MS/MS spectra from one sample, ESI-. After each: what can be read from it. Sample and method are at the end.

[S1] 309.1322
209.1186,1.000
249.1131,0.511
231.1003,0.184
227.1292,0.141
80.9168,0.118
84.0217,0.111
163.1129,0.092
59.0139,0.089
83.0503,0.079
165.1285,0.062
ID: Low-mass fragments fit 165.1285 C11H17O-, 163.1129 C11H15O-, 83.0503 C5H7O-, 59.0139 C2H3O2-. Energy setting: 27.5.

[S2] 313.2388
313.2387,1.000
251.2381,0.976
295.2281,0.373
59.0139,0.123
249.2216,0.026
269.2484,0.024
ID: Tentatively the lipid FA 18:1;O2 (C18H34O4, [M-H]-). Energy setting: 27.5.
Peaks:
- m/z 59.0139 C2H3O2-
- m/z 251.2381 C17H31O- (loss of CH2O3)
- m/z 295.2281 C18H31O3- (loss of H2O)
- m/z 313.2387 C18H33O4- (precursor)

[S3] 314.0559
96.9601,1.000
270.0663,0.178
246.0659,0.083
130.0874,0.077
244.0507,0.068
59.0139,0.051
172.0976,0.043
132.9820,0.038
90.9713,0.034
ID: Precursor loses CO2 to 270.0663. Low-mass fragments fit 130.0874 C6H12NO2-, 59.0139 C2H3O2-. Energy setting: 27.5.

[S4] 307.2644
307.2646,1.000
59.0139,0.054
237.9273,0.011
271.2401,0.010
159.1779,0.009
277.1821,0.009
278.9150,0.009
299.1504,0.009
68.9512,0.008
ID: Ion C20H35O2-, likely [M-H]- of C20H36O2; structure open. Energy setting: 27.5.

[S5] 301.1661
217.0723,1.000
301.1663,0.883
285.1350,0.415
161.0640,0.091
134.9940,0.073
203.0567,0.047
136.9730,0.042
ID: Ranked ion formulas (unconfirmed): C15H25O6- 0.80. The first would be C15H26O6 as [M-H]-. Assuming C15H25O6-: fragment formulas: 285.1350 C14H21O6-, 217.0723 C9H13O6-, 203.0567 C8H11O6-, 134.9940 C3H3O6-. Energy setting: 27.5.

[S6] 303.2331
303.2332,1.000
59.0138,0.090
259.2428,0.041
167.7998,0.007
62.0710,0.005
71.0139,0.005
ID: Ion C20H31O2-, likely [M-H]- of C20H32O2; structure open. Energy setting: 27.5.
Peaks:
- m/z 59.0138 C2H3O2-
- m/z 71.0139 C3H3O2-
- m/z 259.2428 C19H31- (loss of CO2)
- m/z 303.2332 C20H31O2- (precursor)

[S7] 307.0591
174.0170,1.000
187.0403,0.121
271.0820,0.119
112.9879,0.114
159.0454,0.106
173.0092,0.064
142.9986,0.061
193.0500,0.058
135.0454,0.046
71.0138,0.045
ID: Ion C12H16ClO7-, likely [M+Cl]- of C12H16O7; structure open. Energy setting: 27.5.
Peaks:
- m/z 71.0138 C3H3O2-
- m/z 112.9879 C4HO4- (loss of C8H15ClO3)
- m/z 135.0454 C8H7O2- (loss of C4H9ClO5)
- m/z 142.9986 C5H3O5- (loss of C7H13ClO2)
- m/z 159.0454 C10H7O2- (loss of C2H9ClO5)
- m/z 173.0092 C6H5O6- (loss of C6H11ClO)
- m/z 174.0170 C6H6O6-•
- m/z 187.0403 C11H7O3- (loss of CH9ClO4)
- m/z 193.0500 C10H9O4- (loss of C2H7ClO3)
- m/z 271.0820 C12H15O7- (loss of HCl)

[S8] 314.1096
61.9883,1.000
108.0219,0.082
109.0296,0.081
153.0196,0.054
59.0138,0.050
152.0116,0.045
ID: Ranked ion formulas (unconfirmed): C10H20NO10- 0.80. Assuming C10H20NO10-: assigned ions: 153.0196 C7H5O4-, 109.0296 C6H5O2-, 59.0138 C2H3O2-. Energy setting: 27.5.

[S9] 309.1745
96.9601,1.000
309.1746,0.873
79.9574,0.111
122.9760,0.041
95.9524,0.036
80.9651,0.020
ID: [M-H]- of C14H30O5S; probably C12-ae1s (tentative), CCCCCCCCCCCCOCCOS(=O)(=O)O or a near isomer. Energy setting: 27.5.
Chance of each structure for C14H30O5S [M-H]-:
- 81% C12-ae1s (tentative), CCCCCCCCCCCCOCCOS(=O)(=O)O
- 19% none of these
Peaks:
- m/z 96.9601 HO4S-
- m/z 122.9760 C2H3O4S- (loss of C12H26O)
- m/z 309.1746 C14H29O5S- (precursor)

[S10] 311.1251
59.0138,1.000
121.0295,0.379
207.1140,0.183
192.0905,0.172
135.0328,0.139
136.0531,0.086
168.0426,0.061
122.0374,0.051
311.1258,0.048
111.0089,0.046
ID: Best ion formula, uncertain: C14H19N2O6-. Energy setting: 27.5.
Peaks:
- m/z 59.0138 C2H3O2-
- m/z 111.0089 C5H3O3-
- m/z 121.0295 C7H5O2- (loss of C7H14N2O4)
- m/z 135.0328 C7H5NO2-•
- m/z 192.0905 C10H12N2O2-•
- m/z 207.1140 C11H15N2O2- (loss of C3H4O4)
- m/z 311.1258 C14H19N2O6- (precursor)

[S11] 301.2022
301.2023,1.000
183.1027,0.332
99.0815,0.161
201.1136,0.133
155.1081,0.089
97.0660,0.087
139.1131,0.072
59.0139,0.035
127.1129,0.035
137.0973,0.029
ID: Tentatively the lipid FA 16:1;O3 (C16H30O5, [M-H]-). Energy setting: 27.5.
Peaks:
- m/z 59.0139 C2H3O2-
- m/z 97.0660 C6H9O-
- m/z 99.0815 C6H11O-
- m/z 127.1129 C8H15O- (loss of C8H14O4)
- m/z 137.0973 C9H13O- (loss of C7H16O4)
- m/z 139.1131 C9H15O- (loss of C7H14O4)
- m/z 155.1081 C9H15O2- (loss of C7H14O3)
- m/z 183.1027 C10H15O3- (loss of C6H14O2)
- m/z 201.1136 C10H17O4- (loss of C6H12O)
- m/z 301.2023 C16H29O5- (precursor)

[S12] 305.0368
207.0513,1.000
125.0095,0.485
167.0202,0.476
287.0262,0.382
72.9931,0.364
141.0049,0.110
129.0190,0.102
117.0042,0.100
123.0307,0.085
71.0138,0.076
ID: Ranked ion formulas (unconfirmed): C8H17O8S2- 0.32. Precursor loses H2O to 287.0262. Low-mass fragments fit 72.9931 C2HO3-, 71.0138 C3H3O2-. Energy setting: 27.5.

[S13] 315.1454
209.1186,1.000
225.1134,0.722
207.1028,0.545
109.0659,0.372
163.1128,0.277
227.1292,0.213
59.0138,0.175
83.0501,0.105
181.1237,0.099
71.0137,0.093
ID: Best ion formula, uncertain: C15H23O7-. Energy setting: 27.5.
Peaks:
- m/z 59.0138 C2H3O2-
- m/z 71.0137 C3H3O2-
- m/z 83.0501 C5H7O-
- m/z 109.0659 C7H9O-
- m/z 163.1128 C11H15O- (loss of C4H8O6)
- m/z 181.1237 C11H17O2- (loss of C4H6O5)
- m/z 207.1028 C12H15O3- (loss of C3H8O4)
- m/z 209.1186 C12H17O3- (loss of C3H6O4)
- m/z 225.1134 C12H17O4- (loss of C3H6O3)
- m/z 227.1292 C12H19O4- (loss of C3H4O3)

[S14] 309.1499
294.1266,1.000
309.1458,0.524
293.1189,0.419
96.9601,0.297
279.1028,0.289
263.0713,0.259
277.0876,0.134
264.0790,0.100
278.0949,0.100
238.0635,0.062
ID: Ranked ion formulas (unconfirmed): C20H21O3- 0.94. The first would be C20H22O3 as [M-H]-. Assuming C20H21O3-: assigned ions: 293.1189 C19H17O3-, 279.1028 C18H15O3-. Energy setting: 27.5.

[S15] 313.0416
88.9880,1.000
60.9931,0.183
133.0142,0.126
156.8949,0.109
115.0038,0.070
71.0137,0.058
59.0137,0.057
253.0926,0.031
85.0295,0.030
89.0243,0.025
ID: Ranked ion formulas (unconfirmed): C9H13O12- 0.88. Assuming C9H13O12-: peaks explained: 133.0142 C4H5O5-, 115.0038 C4H3O4-, 88.9880 C2HO4-, 71.0137 C3H3O2-, 60.9931 CHO3-, 59.0137 C2H3O2-. Energy setting: 27.5.

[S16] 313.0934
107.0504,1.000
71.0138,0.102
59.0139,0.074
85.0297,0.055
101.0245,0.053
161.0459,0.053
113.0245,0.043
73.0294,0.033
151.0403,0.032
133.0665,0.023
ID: [M-H]- of C14H18O8; a weak lead is O=C(O)Cc1ccc(OC2OC(CO)C(O)C(O)C2O)cc1 or something close to it. Energy setting: 27.5.
Chance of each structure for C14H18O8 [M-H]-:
- 26% O=C(O)Cc1ccc(OC2OC(CO)C(O)C(O)C2O)cc1
- 74% none of these
Peaks:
- m/z 59.0139 C2H3O2-
- m/z 71.0138 C3H3O2-
- m/z 85.0297 C4H5O2-
- m/z 101.0245 C4H5O3-
- m/z 107.0504 C7H7O-
- m/z 113.0245 C5H5O3-
- m/z 161.0459 C6H9O5- (loss of C8H8O3)

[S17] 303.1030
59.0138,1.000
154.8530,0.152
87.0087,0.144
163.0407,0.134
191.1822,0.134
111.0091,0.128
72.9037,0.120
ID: Ranked ion formulas (unconfirmed): C20H15O3- 0.78; C17H16FO4- 0.10. The first would be C20H16O3 as [M-H]-. Assuming C20H15O3-: fragments: 163.0407 C9H7O3-, 111.0091 C5H3O3-, 87.0087 C3H3O3-, 59.0138 C2H3O2-. Energy setting: 27.5.

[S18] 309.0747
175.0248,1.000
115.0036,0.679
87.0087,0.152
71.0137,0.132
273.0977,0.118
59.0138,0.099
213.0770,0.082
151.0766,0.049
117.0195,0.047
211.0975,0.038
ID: Best ion formula, uncertain: C12H18ClO7-. Energy setting: 27.5.
Peaks:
- m/z 59.0138 C2H3O2-
- m/z 71.0137 C3H3O2-
- m/z 87.0087 C3H3O3-
- m/z 115.0036 C4H3O4- (loss of C8H15ClO3)
- m/z 117.0195 C4H5O4- (loss of C8H13ClO3)
- m/z 151.0766 C9H11O2- (loss of C3H7ClO5)
- m/z 175.0248 C6H7O6- (loss of C6H11ClO)
- m/z 213.0770 C10H13O5- (loss of C2H5ClO2)
- m/z 273.0977 C12H17O7- (loss of HCl)

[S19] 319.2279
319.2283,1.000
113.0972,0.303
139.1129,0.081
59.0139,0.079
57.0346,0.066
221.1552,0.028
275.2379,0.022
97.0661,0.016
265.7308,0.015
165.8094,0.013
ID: Tentatively the lipid FA 20:4;O (C20H32O3, [M-H]-). Energy setting: 27.5.
Peaks:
- m/z 57.0346 C3H5O-
- m/z 59.0139 C2H3O2-
- m/z 97.0661 C6H9O-
- m/z 113.0972 C7H13O-
- m/z 139.1129 C9H15O- (loss of C11H16O2)
- m/z 221.1552 C14H21O2- (loss of C6H10O)
- m/z 275.2379 C19H31O- (loss of CO2)
- m/z 319.2283 C20H31O3- (precursor)

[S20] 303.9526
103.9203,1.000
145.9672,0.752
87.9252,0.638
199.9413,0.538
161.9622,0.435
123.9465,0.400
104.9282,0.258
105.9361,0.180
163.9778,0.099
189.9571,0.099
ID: Reads as inorganic or metal-containing ion. Energy setting: 27.5.

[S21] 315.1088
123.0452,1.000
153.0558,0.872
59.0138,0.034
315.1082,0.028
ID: [M-H]- of C14H20O8; a weak lead is Cimidahurinine, OCCc1ccc(O)c(OC2OC(CO)C(O)C(O)C2O)c1 or something close to it. Energy setting: 27.5.
Chance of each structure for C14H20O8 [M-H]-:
- 10% 2-Hydroxy-4-(2-hydroxyethyl)phenyl-beta-D-glucopyranoside, OCCc1ccc(OC2OC(CO)C(O)C(O)C2O)c(O)c1
- 5% Cimidahurinine, OCCc1ccc(O)c(OC2OC(CO)C(O)C(O)C2O)c1
- 85% none of these
Peaks:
- m/z 123.0452 C7H7O2- (loss of C7H12O6)
- m/z 153.0558 C8H9O3- (loss of C6H10O5)
- m/z 315.1082 C14H19O8- (precursor)

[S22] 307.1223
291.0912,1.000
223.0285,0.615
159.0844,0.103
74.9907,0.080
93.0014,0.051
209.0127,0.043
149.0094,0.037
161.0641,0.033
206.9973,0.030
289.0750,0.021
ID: Ranked ion formulas (unconfirmed): C13H23O6S- 0.90; C16H20ClN2O2- 0.09. The first would be C13H24O6S as [M-H]-. Assuming C13H23O6S-: fragment formulas: 291.0912 C12H19O6S-, 223.0285 C7H11O6S-, 209.0127 C6H9O6S-, 159.0844 C8H15OS-, 93.0014 C2H5O2S-, 74.9907 C2H3OS-. Energy setting: 27.5.

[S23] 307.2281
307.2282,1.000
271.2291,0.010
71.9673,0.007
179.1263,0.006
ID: Best ion formula, uncertain: C19H31O3-. Energy setting: 27.5.

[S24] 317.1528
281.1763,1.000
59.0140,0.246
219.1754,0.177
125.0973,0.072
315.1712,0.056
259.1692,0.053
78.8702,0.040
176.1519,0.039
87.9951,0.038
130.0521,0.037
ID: Best ion formula, uncertain: C16H26ClO4-. Energy setting: 27.5.
Peaks:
- m/z 59.0140 C2H3O2-
- m/z 125.0973 C8H13O- (loss of C8H13ClO3)
- m/z 219.1754 C15H23O- (loss of CH3ClO3)
- m/z 281.1763 C16H25O4- (loss of HCl)

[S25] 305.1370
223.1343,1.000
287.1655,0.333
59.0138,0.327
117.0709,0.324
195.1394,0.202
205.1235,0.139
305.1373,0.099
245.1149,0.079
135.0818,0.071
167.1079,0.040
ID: Low-mass fragments fit 135.0818 C9H11O-, 117.0709 C9H9-, 59.0138 C2H3O2-. Energy setting: 27.5.

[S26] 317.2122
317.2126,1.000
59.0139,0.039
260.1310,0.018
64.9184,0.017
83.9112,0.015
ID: Ion C20H29O3-, likely [M-H]- of C20H30O3; structure open. Energy setting: 27.5.

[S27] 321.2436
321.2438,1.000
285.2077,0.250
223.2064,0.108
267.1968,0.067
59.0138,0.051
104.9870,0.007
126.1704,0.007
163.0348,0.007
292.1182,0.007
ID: Best ion formula, uncertain: C20H33O3-. Energy setting: 27.5.

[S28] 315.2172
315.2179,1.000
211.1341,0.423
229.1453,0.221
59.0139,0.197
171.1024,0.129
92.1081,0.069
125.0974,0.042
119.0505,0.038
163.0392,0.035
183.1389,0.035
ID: Tentatively the lipid FA 17:1;O3 (C17H32O5, [M-H]-). Energy setting: 27.5.
Peaks:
- m/z 59.0139 C2H3O2-
- m/z 119.0505 C8H7O- (loss of C9H24O4)
- m/z 125.0974 C8H13O- (loss of C9H18O4)
- m/z 171.1024 C9H15O3- (loss of C8H16O2)
- m/z 183.1389 C11H19O2- (loss of C6H12O3)
- m/z 211.1341 C12H19O3- (loss of C5H12O2)
- m/z 229.1453 C12H21O4- (loss of C5H10O)
- m/z 315.2179 C17H31O5- (precursor)

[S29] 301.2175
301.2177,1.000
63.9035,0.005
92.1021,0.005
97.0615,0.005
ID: Best ion formula, uncertain: C20H29O2-. Energy setting: 27.5.

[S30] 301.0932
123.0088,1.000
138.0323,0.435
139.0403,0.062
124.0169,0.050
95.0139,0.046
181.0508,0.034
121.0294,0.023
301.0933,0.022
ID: [M-H]- of C13H18O8; a weak lead is Tachioside, COc1cc(OC2OC(CO)C(O)C(O)C2O)ccc1O or something close to it. Energy setting: 27.5.
Chance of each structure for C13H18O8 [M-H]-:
- 18% Tachioside, COc1cc(OC2OC(CO)C(O)C(O)C2O)ccc1O
- 5% Methoxybenzenediol + O-Hex, COc1cc(O)ccc1OC1OC(CO)C(O)C(O)C1O
- 77% none of these
Peaks:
- m/z 95.0139 C5H3O2-
- m/z 138.0323 C7H6O3-•
- m/z 139.0403 C7H7O3- (loss of C6H10O5)
- m/z 301.0933 C13H17O8- (precursor)

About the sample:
Species named by the depositors: Cycas revoluta
Mass spectrometer: Q Exactive
Dataset: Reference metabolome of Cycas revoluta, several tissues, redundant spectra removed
